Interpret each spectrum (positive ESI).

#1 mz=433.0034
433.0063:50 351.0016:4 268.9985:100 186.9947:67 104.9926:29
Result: Reads as salt cluster ion (C10H15O10Na6+). Estimated probability 0.83. Retention time: 0.4 min.

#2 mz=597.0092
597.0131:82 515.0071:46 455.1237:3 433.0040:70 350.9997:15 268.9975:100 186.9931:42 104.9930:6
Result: Reads as salt cluster ion (C14H21O14Na8+). Estimated probability 0.87. Retention time: 0.4 min.

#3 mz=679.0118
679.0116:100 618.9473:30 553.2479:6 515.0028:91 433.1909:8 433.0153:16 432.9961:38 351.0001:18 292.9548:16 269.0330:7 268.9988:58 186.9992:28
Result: Reads as salt cluster ion (C16H24O16Na9+). Estimated probability 0.87. Retention time: 0.4 min.

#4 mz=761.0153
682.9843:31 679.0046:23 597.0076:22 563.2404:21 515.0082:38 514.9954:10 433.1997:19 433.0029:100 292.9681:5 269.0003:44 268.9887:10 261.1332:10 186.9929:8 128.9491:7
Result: Reads as salt cluster ion (C18H27O18Na10+). Estimated probability 0.86. Retention time: 0.4 min.

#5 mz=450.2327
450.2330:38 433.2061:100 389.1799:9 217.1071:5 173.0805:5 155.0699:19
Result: Likely 1,4,7,14,17,20-hexaoxacyclohexacosane-8,13,21,26-tetrone, O=C1CCCCC(=O)OCCOCCOC(=O)CCCCC(=O)OCCOCCO1 (C20H32O10, [M+NH4]+). Class: Carboxylic acids and derivatives. Estimated probability 0.74. Retention time: 0.4 min.
Fragment ions: m/z 450.2330 precursor; m/z 433.2061 C20H33O10+; m/z 389.1799 C18H29O9+; m/z 217.1071 C10H17O5+; m/z 173.0805 C8H13O4+; m/z 155.0699 C8H11O3+
Chance of each structure for C20H32O10 [M+NH4]+: 1,4,7,14,17,20-hexaoxacyclohexacosane-8,13,21,26-tetrone, O=C1CCCCC(=O)OCCOCCOC(=O)CCCCC(=O)OCCOCCO1: 74%; not listed: 26%

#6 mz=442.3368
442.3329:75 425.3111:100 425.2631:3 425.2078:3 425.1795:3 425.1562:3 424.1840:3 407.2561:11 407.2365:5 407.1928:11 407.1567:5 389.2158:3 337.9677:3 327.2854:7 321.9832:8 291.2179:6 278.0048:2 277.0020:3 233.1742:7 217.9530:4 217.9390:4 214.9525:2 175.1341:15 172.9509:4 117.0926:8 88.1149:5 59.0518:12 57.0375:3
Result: Mass differences fit NH3 to 425.3111. Retention time: 0.5 min.

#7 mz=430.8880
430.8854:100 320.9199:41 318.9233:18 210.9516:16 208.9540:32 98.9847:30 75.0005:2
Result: Likely inorganic or metal-containing ion. Estimated probability 0.80. Retention time: 0.8 min.

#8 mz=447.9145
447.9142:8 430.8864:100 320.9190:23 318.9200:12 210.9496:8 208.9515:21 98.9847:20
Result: Likely inorganic or metal-containing ion. Estimated probability 0.80. Retention time: 0.8 min.

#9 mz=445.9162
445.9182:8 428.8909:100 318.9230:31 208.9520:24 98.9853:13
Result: Likely Tris(1,3-dichloro-2-propyl) phosphate, O=P(OC(CCl)CCl)(OC(CCl)CCl)OC(CCl)CCl (C9H15Cl6O4P, [M+NH4]+). Class: Organic phosphoric acids and derivatives. Estimated probability 0.74. Retention time: 0.8 min.
Fragment ions: m/z 445.9182 precursor; m/z 428.8909 C9H16Cl6O4P+; m/z 208.9520 C3H8Cl2O4P+
Chance of each structure for C9H15Cl6O4P [M+NH4]+: Tris(1,3-dichloro-2-propyl) phosphate, O=P(OC(CCl)CCl)(OC(CCl)CCl)OC(CCl)CCl: 74%; tris(2,3-dichloropropyl) phosphate, O=P(OCC(Cl)CCl)(OCC(Cl)CCl)OCC(Cl)CCl: 7%; not listed: 19%

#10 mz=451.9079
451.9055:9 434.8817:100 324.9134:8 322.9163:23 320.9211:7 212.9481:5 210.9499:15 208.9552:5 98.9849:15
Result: Likely inorganic or metal-containing ion. Estimated probability 0.80. Retention time: 0.8 min.

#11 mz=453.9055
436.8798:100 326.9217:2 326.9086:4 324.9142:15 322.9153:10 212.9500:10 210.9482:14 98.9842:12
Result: Likely inorganic or metal-containing ion. Estimated probability 0.80. Retention time: 0.8 min.

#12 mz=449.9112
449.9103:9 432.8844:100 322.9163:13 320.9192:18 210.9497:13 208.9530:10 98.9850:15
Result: Likely inorganic or metal-containing ion. Estimated probability 0.80. Retention time: 0.9 min.

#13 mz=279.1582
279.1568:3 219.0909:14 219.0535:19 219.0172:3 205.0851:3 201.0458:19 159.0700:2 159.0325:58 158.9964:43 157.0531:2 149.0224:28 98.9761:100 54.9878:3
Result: Reads as calcium adduct ion (CaC10H27N2O4+). Estimated probability 0.73. Retention time: 0.9 min.

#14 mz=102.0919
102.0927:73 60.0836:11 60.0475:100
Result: Tentative composition C5H12NO+. Retention time: 0.9 min.

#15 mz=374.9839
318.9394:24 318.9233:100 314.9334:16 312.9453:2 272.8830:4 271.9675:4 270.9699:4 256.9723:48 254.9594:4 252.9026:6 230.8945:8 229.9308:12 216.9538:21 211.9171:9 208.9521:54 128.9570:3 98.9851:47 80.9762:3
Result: Likely inorganic or metal-containing ion. A better scan would help confirm this. Estimated probability 0.78. Retention time: 1.0 min.

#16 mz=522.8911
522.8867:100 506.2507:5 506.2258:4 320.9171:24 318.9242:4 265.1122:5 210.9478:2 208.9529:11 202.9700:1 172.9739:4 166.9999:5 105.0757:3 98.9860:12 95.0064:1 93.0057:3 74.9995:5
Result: Likely inorganic or metal-containing ion. Estimated probability 0.80. Retention time: 1.0 min.

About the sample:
Source given for the study: Homo sapiens
Title: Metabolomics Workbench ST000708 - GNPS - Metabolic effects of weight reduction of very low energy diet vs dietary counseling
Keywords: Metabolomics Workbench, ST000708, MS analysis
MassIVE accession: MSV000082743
